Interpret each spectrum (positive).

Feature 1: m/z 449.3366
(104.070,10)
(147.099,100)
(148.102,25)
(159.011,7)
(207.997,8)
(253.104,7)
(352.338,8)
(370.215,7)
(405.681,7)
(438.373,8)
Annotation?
Ion formula probably C26H45N2O4+. A better scan would help confirm this. Some main peaks are unassigned, so the spectrum may be mixed. Retention 11.7 min.

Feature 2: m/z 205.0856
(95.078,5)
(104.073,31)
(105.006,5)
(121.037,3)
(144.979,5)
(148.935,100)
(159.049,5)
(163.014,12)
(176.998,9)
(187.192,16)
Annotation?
Ion formula probably C12H13O3+. A better scan would help confirm this. Some main peaks are unassigned, so the spectrum may be mixed. Retention 10.3 min.

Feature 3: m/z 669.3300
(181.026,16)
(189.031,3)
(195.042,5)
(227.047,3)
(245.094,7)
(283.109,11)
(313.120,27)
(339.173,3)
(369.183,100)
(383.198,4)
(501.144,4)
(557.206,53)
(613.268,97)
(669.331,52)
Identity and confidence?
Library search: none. Ranked ion formulas (unconfirmed): C41H46N2NaO5+, score 0.18. Mass differences fit C4H8 to 613.268. Retention 10.2 min.

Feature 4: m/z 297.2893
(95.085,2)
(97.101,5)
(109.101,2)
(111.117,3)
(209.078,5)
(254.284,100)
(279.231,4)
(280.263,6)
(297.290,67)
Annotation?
Tentatively [(Z)-heptadec-8-enyl]urea, CCCCCCCCC=CCCCCCCCNC(N)=O or a related isomer (C18H36N2O, [M+H]+). Retention 10.9 min.
Candidates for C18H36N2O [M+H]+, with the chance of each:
- [(Z)-heptadec-8-enyl]urea, CCCCCCCCC=CCCCCCCCNC(N)=O 0.65
- other 0.35
Peak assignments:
- 97.101: C7H13+
- 254.284: C17H36N+ (HNCO lost)
- 280.263: C18H34NO+ (NH3 lost)
- 297.290: C18H37N2O+ (precursor)

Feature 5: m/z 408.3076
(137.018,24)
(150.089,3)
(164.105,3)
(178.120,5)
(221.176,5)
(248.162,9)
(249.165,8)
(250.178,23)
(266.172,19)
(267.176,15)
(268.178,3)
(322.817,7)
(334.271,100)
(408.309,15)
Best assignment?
Ion formula probably C22H43NNaO4+. Another ion of the same compound would help confirm this. Retention 9.8 min.
Peak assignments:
- 178.120: C9H17NNaO+
- 248.162: C13H23NNaO2+ (C9H20O2 lost)
- 250.178: C13H25NNaO2+ (C9H18O2 lost)
- 266.172: C13H25NNaO3+ (C9H18O lost)
- 334.271: C19H37NNaO2+ (C3H6O2 lost)
- 408.309: C22H43NNaO4+ (precursor)

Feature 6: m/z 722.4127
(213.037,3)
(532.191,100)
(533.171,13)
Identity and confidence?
Ion formula probably C42H57N3NaO6+. A better scan would help confirm this. Some main peaks are unassigned, so the spectrum may be mixed. Retention 10.5 min.

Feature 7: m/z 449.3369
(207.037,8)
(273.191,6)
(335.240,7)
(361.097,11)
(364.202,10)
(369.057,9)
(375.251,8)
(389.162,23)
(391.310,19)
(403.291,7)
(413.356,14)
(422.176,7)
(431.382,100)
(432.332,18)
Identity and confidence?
Ion formula probably C26H45N2O4+. A better scan would help confirm this. Some main peaks are unassigned, so the spectrum may be mixed. Retention 11.5 min.

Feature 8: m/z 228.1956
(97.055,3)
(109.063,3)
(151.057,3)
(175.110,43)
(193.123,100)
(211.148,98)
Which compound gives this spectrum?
Ion formula C13H26NO2+; adduct and structure open. A better scan would help confirm this. Some main peaks are unassigned, so the spectrum may be mixed. Retention 9.7 min.

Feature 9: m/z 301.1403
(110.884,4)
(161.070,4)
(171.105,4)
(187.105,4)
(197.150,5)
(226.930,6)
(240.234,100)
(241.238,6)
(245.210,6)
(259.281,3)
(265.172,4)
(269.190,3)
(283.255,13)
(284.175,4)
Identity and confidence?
Ion formula C16H22NaO4+; adduct and structure open. Another ion of the same compound would help confirm this. Retention 11.5 min.

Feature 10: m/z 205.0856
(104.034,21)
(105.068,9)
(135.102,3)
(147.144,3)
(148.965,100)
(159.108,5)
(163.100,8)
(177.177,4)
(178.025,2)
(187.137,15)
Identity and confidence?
Ion formula probably C12H13O3+. A better scan would help confirm this. Some main peaks are unassigned, so the spectrum may be mixed. Retention 11.1 min.

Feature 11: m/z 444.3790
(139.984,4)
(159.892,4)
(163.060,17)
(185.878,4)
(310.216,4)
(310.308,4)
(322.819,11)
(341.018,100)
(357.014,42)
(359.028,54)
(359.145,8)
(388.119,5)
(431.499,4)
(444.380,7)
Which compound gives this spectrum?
Reads as siloxane background ion. Retention 10.2 min.

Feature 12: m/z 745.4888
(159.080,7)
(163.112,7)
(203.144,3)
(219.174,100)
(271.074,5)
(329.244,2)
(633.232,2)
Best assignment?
Ion C44H65N4O6+, likely [M+NH4]+ of C44H61N3O6; structure open. Another ion of the same compound would help confirm this. Retention 11.0 min.
Peak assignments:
- 159.080: C11H11O+
- 163.112: C11H15O+
- 219.174: C15H23O+

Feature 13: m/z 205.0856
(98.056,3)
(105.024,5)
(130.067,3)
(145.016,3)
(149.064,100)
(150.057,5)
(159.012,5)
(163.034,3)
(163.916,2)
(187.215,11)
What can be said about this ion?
Ion formula probably C12H13O3+. A better scan would help confirm this. Some main peaks are unassigned, so the spectrum may be mixed. Retention 10.0 min.

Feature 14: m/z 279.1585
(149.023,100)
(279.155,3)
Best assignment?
Ion C16H23O4+, likely [M+H]+ of C16H22O4; structure open. Likely class: Benzene and substituted derivatives. Retention 10.5 min.
Candidates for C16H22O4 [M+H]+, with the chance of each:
- Dibutyl phthalate, CCCCOC(=O)c1ccccc1C(=O)OCCCC 0.30
- Diisobutyl phthalate, CC(C)COC(=O)c1ccccc1C(=O)OCC(C)C 0.05
- Octyl hydrogen phthalate, CCCCCCCCOC(=O)c1ccccc1C(=O)O 0.05
- other 0.60
Peak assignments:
- 149.023: C8H5O3+ (C8H18O lost)

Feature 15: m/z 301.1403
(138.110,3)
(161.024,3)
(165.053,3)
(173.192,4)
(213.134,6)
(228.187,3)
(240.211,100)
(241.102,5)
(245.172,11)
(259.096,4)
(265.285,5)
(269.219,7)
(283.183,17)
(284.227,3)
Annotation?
Ion formula C16H22NaO4+; adduct and structure open. Another ion of the same compound would help confirm this. Retention 11.0 min.

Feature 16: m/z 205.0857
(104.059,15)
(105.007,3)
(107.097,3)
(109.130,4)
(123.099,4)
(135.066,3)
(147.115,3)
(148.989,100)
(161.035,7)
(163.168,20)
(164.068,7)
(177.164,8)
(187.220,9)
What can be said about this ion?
Ion formula probably C12H13O3+. A better scan would help confirm this. Some main peaks are unassigned, so the spectrum may be mixed. Retention 11.6 min.

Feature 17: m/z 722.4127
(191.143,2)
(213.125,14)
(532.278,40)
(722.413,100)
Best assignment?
Tentatively Antioxidant TH-1790, Cc1cc(C(C)(C)C)c(O)c(C)c1Cn1c(=O)n(Cc2c(C)cc(C(C)(C)C)c(O)c2C)c(=O)n(Cc2c(C)cc(C(C)(C)C)c(O)c2C)c1=O (C42H57N3O6, [M+Na]+). Likely class: Benzene and substituted derivatives. Retention 10.6 min.
Candidates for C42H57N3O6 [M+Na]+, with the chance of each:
- Antioxidant TH-1790, Cc1cc(C(C)(C)C)c(O)c(C)c1Cn1c(=O)n(Cc2c(C)cc(C(C)(C)C)c(O)c2C)c(=O)n(Cc2c(C)cc(C(C)(C)C)c(O)c2C)c1=O 0.57
- CCc1cc(Cn2c(=O)n(Cc3cc(CC)c(O)c(C(C)(C)C)c3)c(=O)n(Cc3cc(CC)c(O)c(C(C)(C)C)c3)c2=O)cc(C(C)(C)C)c1O 0.04
- CC(C)c1cc(Cn2c(=O)n(Cc3cc(C(C)C)c(O)c(C(C)C)c3)c(=O)n(Cc3cc(C(C)C)c(O)c(C(C)C)c3)c2=O)cc(C(C)C)c1O 0.04
- other 0.35
Peak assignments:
- 191.143: C13H19O+
- 213.125: C13H18NaO+
- 722.413: C42H57N3NaO6+ (precursor)

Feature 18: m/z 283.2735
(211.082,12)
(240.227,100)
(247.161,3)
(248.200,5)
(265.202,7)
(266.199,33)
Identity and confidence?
Ion formula probably C17H35N2O+. A better scan would help confirm this. Some main peaks are unassigned, so the spectrum may be mixed. Retention 9.8 min.

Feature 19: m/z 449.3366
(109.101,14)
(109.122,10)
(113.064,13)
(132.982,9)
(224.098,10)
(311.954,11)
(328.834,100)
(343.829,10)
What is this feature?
Ion formula probably C26H45N2O4+. A better scan would help confirm this. Retention 11.3 min.

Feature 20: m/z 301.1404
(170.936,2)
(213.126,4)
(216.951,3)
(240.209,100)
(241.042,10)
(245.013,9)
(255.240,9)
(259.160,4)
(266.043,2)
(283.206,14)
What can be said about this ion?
Ion formula probably C16H22NaO4+. Retention 10.1 min.

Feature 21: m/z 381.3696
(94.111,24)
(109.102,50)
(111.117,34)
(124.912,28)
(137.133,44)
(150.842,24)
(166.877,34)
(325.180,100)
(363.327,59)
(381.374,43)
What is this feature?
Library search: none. Formula: undetermined. Small ions: 137.133 C10H17+, 111.117 C8H15+, 109.102 C8H13+. Retention 9.9 min.

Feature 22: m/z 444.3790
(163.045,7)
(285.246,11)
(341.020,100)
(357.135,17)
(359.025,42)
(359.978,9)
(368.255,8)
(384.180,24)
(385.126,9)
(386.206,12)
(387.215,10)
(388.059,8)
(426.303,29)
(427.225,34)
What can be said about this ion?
Reads as siloxane background ion. A better scan would help confirm this. Retention 10.2 min.

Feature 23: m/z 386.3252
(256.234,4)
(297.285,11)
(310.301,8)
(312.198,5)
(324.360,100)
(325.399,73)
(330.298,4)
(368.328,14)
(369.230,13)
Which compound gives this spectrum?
Ion formula probably C22H44NO4+. Retention 9.8 min.

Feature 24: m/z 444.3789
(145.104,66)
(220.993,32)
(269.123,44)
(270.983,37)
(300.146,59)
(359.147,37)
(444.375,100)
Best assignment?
Ion formula probably C24H50N3O4+. A better scan would help confirm this. Retention 9.9 min.

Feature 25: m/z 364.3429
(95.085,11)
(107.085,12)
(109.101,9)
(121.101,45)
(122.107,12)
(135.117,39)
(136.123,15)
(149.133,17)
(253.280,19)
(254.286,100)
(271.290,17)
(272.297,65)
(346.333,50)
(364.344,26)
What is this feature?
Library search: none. Formula: undetermined. Mass differences fit H2O to 346.333. Small ions: 149.133 C11H17+, 135.117 C10H15+, 121.101 C9H13+, 109.101 C8H13+, 107.085 C8H11+, 95.085 C7H11+. Retention 9.8 min.

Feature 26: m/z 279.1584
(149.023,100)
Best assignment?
Ion C16H23O4+, likely [M+H]+ of C16H22O4; structure open. Retention 10.6 min.
Candidates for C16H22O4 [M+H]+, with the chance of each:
- Dibutyl phthalate, CCCCOC(=O)c1ccccc1C(=O)OCCCC 0.30
- Diisobutyl phthalate, CC(C)COC(=O)c1ccccc1C(=O)OCC(C)C 0.05
- Octyl hydrogen phthalate, CCCCCCCCOC(=O)c1ccccc1C(=O)O 0.05
- other 0.60
Peak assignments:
- 149.023: C8H5O3+ (C8H18O lost)

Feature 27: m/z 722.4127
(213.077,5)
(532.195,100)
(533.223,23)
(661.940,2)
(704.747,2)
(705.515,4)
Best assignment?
Ion formula probably C42H57N3NaO6+. A better scan would help confirm this. Retention 10.6 min.

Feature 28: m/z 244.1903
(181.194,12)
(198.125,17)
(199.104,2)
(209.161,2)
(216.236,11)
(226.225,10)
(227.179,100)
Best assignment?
Ion formula probably C13H26NO3+. Some main peaks are unassigned, so the spectrum may be mixed. Retention 10.4 min.

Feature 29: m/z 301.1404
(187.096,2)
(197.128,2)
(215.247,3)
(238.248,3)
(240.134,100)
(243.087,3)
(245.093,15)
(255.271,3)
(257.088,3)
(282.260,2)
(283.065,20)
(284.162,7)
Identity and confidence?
Ion formula probably C16H22NaO4+. Retention 9.9 min.

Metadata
Organism: Homo sapiens
Mass spectrometer: LTQ Velos ETD
Method: lipidomics LC-MS/MS positive mode
Material: cerebrospinal fluid
Clinical group: undiagnosed disease patient or family member
Study: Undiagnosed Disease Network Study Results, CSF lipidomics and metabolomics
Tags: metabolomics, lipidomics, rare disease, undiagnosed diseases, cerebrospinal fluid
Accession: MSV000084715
